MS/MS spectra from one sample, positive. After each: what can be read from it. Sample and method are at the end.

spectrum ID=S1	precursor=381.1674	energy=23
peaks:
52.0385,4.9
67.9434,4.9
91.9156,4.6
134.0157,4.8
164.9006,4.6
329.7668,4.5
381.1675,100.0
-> Best ion formula, uncertain: C21H26NaO5+. Another ion of the same compound would help confirm this. Elutes at 1541 s.

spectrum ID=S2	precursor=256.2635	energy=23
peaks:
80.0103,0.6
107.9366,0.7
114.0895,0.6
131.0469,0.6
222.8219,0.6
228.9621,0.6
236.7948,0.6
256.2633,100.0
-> Best ion formula, uncertain: C16H34NO+. This scan alone may not settle the call. Elutes at 1542 s.

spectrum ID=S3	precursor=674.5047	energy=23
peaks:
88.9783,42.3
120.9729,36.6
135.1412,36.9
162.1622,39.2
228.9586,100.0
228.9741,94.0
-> Likely inorganic or metal-containing ion. Elutes at 1543 s.

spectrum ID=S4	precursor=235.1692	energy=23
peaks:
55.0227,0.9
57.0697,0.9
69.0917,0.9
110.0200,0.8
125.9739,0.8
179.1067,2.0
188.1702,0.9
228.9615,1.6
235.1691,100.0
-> [M+H]+ of C15H22O2; best candidate, uncertain: 3,5-Ditert-butyl-4-hydroxybenzaldehyde, CC(C)(C)c1cc(C=O)cc(C(C)(C)C)c1O. Elutes at 1546 s.

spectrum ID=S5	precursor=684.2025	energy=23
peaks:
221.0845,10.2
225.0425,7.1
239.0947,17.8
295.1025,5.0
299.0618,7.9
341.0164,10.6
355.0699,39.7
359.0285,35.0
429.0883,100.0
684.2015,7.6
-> Likely siloxane background ion. Elutes at 1549 s.

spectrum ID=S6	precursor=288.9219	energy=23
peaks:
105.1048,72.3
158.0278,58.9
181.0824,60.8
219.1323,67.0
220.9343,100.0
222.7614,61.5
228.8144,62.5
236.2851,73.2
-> Likely inorganic or metal-containing ion. This scan alone may not settle the call. Elutes at 1550 s.

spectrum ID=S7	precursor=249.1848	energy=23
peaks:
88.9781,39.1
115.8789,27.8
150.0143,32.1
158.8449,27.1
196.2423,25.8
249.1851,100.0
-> Best ion formula, uncertain: C16H25O2+. Some main peaks are unassigned, so the spectrum may be mixed. Elutes at 1550 s.

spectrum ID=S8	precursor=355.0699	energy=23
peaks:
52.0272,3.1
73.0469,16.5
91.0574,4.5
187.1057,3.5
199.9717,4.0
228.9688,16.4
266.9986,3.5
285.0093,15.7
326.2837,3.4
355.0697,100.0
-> Likely siloxane background ion. Elutes at 1551 s.

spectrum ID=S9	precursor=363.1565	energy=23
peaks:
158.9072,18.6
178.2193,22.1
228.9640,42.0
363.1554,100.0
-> Best ion formula, uncertain: C21H24NaO4+. Another ion of the same compound would help confirm this. Elutes at 1552 s.

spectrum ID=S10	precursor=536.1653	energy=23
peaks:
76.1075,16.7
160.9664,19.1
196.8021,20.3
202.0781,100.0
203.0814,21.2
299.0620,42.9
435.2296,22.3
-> Likely siloxane background ion. This scan alone may not settle the call. Elutes at 1555 s.

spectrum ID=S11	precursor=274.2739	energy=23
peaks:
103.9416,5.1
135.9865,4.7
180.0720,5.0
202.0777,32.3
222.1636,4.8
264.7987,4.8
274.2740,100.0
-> Best ion formula, uncertain: C16H36NO2+. Elutes at 1556 s.

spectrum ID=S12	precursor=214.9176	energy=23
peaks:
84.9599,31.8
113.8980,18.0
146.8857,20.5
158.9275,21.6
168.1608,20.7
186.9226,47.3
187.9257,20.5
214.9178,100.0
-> Likely inorganic or metal-containing ion. Elutes at 1556 s.

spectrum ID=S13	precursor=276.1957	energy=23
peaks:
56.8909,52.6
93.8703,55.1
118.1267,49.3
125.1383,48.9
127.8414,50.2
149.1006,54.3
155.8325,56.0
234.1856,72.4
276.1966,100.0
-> Best ion formula, uncertain: C17H26NO2+. Some main peaks are unassigned, so the spectrum may be mixed. Elutes at 1557 s.

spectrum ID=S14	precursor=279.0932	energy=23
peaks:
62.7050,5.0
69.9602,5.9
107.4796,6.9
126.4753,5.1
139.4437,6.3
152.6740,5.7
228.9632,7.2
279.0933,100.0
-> Best ion formula, uncertain: C18H16OP+. This scan alone may not settle the call. Elutes at 1559 s.

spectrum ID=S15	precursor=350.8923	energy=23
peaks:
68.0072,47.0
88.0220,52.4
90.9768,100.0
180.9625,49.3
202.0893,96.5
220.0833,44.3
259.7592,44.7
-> Likely inorganic or metal-containing ion. This scan alone may not settle the call. Elutes at 1560 s.

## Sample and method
Organism: Homo sapiens
Acquired on: Thermo Orbitrap Exploris 240
Study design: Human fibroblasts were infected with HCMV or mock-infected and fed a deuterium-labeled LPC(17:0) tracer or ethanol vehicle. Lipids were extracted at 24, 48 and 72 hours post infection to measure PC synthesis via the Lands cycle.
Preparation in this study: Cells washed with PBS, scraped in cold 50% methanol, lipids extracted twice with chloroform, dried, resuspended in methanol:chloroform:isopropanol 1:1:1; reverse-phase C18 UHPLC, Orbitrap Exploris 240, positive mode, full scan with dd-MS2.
Run details: time: 24 hours post infection; material: cultured fibroblast cells; strain: HFF-hTERT fibroblasts; treatment: mock infection
Dataset: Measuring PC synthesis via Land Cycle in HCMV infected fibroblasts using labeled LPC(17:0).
